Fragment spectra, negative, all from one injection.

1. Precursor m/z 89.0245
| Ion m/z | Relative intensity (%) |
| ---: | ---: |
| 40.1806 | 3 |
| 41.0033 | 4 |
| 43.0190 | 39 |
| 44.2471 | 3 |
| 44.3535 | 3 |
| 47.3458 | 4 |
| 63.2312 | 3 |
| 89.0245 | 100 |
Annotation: Losses from the precursor: CH2O2 to 43.0190. The ion is C3H5O3-. Elutes at 461 s. Energy setting: 77.

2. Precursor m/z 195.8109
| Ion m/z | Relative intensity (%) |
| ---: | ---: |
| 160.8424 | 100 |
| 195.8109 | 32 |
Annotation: Reads as inorganic or metal-containing ion. This scan alone may not settle the call. Elutes at 451 s. Energy setting: 77.

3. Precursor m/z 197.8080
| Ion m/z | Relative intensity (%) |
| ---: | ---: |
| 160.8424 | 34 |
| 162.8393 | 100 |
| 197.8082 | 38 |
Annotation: Reads as inorganic or metal-containing ion. This scan alone may not settle the call. Elutes at 460 s. Energy setting: 77.

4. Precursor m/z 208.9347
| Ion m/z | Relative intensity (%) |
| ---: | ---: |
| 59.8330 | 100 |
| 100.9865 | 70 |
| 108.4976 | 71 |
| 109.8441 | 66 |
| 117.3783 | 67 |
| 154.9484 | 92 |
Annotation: Best ion formula, uncertain: C5H3Cl2N2OS-. This scan alone may not settle the call. Much of the strong signal is not assigned to this ion. Elutes at 451 s. Energy setting: 77.

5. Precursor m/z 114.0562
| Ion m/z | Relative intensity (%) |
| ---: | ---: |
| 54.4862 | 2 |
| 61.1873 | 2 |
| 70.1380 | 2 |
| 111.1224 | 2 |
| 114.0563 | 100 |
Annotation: The ion is C5H8NO2-. This scan alone may not settle the call. Elutes at 452 s. Energy setting: 77.

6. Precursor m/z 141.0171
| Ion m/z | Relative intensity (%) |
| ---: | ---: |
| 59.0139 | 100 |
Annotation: Best ion formula, uncertain: C4H6NaO4-. Another ion of the same compound would help confirm this. Elutes at 459 s. Energy setting: 77.

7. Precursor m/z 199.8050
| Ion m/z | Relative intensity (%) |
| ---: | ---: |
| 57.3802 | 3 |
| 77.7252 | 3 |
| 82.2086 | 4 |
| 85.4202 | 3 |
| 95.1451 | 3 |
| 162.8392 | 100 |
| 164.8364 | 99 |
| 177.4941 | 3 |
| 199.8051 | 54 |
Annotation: Reads as inorganic or metal-containing ion. This scan alone may not settle the call. Elutes at 459 s. Energy setting: 77.

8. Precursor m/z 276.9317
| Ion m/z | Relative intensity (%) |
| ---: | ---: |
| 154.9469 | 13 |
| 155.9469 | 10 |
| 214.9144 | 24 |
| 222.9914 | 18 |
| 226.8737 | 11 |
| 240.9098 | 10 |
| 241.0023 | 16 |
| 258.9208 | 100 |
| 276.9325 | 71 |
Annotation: Losses from the precursor: H2O to 258.9208. The spectrum may be mixed. Elutes at 451 s. Energy setting: 77.

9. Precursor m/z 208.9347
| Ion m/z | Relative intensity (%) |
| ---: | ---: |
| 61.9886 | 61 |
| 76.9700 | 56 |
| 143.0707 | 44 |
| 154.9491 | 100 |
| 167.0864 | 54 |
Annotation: Best ion formula, uncertain: C5H3Cl2N2OS-. This scan alone may not settle the call. Much of the strong signal is not assigned to this ion. Elutes at 458 s. Energy setting: 77.

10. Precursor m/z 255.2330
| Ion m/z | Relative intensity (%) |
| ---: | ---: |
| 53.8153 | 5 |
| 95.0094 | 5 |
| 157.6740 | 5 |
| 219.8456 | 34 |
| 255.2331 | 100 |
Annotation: The ion is C16H31O2-. This scan alone may not settle the call. Elutes at 458 s. Energy setting: 77.

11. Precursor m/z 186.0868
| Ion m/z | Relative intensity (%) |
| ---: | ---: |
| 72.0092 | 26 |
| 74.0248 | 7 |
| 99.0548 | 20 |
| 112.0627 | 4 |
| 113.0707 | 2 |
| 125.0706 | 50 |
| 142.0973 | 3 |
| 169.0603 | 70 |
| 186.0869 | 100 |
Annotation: Losses from the precursor: NH3 to 169.0603. Elutes at 452 s. Energy setting: 77.

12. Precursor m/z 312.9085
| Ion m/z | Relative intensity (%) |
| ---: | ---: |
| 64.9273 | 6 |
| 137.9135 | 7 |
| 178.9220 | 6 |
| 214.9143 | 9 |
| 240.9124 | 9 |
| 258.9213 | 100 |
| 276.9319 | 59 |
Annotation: Reads as silver adduct ion (AgC8H4N3O2S-). Elutes at 457 s. Energy setting: 77.

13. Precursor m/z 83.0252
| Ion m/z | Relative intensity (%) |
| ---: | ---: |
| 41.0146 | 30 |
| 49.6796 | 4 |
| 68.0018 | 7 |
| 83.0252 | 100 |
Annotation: Losses from the precursor: C2H2O to 41.0146. C3H3N2O-; most likely C3H4N2O as [M-H]-. No structure assigned. Elutes at 454 s. Energy setting: 77.
Ranked candidates for C3H4N2O [M-H]-: N-cyanoacetamide, CC(=O)NC#N: 0.43; not listed: 0.57

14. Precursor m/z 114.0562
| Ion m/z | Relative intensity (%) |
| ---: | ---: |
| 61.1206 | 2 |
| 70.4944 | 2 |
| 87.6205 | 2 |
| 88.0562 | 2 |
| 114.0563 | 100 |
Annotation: The ion is C5H8NO2-. This scan alone may not settle the call. Elutes at 457 s. Energy setting: 77.

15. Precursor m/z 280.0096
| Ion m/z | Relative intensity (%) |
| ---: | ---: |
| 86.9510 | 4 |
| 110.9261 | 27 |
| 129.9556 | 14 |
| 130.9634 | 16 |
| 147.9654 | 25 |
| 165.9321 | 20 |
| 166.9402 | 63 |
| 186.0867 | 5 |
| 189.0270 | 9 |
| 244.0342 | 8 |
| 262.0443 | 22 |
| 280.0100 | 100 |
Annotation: Reads as inorganic or metal-containing ion. Elutes at 452 s. Energy setting: 77.

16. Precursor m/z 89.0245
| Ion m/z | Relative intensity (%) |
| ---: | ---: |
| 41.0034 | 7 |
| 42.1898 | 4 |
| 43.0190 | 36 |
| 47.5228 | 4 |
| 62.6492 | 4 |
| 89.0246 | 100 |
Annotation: Losses from the precursor: CH2O2 to 43.0190. The ion is C3H5O3-. Elutes at 453 s. Energy setting: 77.

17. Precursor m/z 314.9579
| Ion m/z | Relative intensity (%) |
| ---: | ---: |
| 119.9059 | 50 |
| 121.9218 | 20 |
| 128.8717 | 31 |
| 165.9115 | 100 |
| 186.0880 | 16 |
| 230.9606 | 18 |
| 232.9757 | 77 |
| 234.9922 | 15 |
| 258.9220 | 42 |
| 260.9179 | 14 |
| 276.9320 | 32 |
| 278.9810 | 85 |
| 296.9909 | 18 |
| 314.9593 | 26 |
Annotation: Reads as inorganic or metal-containing ion. Elutes at 453 s. Energy setting: 77.

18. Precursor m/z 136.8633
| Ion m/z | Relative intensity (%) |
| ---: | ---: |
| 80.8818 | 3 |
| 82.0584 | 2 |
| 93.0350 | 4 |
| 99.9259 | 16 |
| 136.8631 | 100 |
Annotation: Reads as inorganic or metal-containing ion. This scan alone may not settle the call. The spectrum may be mixed. Elutes at 461 s. Energy setting: 77.

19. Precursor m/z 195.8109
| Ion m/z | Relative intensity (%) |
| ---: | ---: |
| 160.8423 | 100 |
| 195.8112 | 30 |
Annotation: Reads as inorganic or metal-containing ion. This scan alone may not settle the call. Elutes at 455 s. Energy setting: 77.

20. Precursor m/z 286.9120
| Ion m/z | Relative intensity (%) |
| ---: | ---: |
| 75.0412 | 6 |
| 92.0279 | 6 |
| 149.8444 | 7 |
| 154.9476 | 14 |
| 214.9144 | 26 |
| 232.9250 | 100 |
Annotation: Reads as inorganic or metal-containing ion. This scan alone may not settle the call. Elutes at 457 s. Energy setting: 77.

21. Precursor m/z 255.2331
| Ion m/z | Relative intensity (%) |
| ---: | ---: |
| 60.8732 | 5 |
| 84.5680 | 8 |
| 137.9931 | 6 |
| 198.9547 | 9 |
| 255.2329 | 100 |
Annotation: The ion is C16H31O2-. This scan alone may not settle the call. Elutes at 454 s. Energy setting: 77.

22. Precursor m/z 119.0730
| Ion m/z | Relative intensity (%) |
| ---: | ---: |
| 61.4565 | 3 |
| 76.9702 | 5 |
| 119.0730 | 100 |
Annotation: Reads as inorganic or metal-containing ion. This scan alone may not settle the call. Elutes at 457 s. Energy setting: 77.

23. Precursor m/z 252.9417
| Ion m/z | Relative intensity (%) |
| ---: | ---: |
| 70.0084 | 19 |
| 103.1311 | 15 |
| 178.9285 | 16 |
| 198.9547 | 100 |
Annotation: Reads as inorganic or metal-containing ion. Elutes at 454 s. Energy setting: 77.

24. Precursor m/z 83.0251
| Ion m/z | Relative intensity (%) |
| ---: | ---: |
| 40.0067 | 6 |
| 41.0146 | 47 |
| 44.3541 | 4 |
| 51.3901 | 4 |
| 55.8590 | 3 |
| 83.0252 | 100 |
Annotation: Losses from the precursor: C2H2O to 41.0146. C3H3N2O-; most likely C3H4N2O as [M-H]-. No structure assigned. Elutes at 458 s. Energy setting: 77.
Ranked candidates for C3H4N2O [M-H]-: N-cyanoacetamide, CC(=O)NC#N: 0.45; not listed: 0.55

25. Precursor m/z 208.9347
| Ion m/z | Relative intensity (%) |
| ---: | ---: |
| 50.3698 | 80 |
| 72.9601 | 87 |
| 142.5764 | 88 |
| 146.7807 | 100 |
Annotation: Best ion formula, uncertain: C5H3Cl2N2OS-. This scan alone may not settle the call. Much of the strong signal is not assigned to this ion. Elutes at 455 s. Energy setting: 77.

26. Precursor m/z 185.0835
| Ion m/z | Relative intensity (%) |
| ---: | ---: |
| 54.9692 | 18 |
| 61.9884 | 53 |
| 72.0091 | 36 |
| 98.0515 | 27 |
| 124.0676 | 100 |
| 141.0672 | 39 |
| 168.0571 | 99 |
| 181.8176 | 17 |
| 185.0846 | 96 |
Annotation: Losses from the precursor: NH3 to 168.0571. Elutes at 452 s. Energy setting: 77.

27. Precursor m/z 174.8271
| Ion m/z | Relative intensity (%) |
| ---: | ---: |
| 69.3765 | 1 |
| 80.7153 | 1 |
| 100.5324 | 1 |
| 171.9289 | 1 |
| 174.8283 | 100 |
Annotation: Reads as inorganic or metal-containing ion. This scan alone may not settle the call. Elutes at 460 s. Energy setting: 77.

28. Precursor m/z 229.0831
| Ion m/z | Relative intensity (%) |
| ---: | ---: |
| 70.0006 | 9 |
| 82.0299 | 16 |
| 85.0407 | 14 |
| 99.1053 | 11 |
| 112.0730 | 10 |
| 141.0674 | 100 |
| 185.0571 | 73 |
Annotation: [M-H]- of C9H14N2O5; probably CC(O)C(NC(=O)C1CCC(=O)N1)C(=O)O or a near isomer. Class: Carboxylic acids and derivatives. Elutes at 454 s. Energy setting: 77.
Ranked candidates for C9H14N2O5 [M-H]-: CC(O)C(NC(=O)C1CCC(=O)N1)C(=O)O: 0.71; not listed: 0.29

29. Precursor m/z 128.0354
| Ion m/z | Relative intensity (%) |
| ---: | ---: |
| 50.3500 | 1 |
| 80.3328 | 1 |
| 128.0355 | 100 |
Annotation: The ion is C5H6NO3-. This scan alone may not settle the call. Elutes at 451 s. Energy setting: 77.

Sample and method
Sample origin: Escherichia coli
Mass spectrometer: Thermo Orbitrap Exploris 240
Preparation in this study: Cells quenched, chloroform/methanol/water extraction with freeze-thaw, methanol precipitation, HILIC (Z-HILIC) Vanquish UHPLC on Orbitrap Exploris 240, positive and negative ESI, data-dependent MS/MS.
Material: bacterial cell pellet
Time: 4 h
Treatment: untreated growth control
Strain: clinical isolate
Title: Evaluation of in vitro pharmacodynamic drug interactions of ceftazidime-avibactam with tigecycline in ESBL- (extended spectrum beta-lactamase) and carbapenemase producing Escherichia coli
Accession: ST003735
